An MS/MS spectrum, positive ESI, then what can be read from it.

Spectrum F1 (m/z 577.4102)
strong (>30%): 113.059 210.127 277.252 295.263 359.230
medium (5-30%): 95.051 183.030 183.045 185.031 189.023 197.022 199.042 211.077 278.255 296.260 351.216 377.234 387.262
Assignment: Unassigned. Observed at 11.2 min.

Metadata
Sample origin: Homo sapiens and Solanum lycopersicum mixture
Mass spectrometer: maXis
Preparation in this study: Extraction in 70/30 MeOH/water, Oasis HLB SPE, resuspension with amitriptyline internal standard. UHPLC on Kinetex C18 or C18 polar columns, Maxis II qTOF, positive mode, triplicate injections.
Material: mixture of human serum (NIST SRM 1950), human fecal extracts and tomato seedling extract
Extract: 70/30 methanol/water, SPE Oasis HLB
Serum percent: 0
Project: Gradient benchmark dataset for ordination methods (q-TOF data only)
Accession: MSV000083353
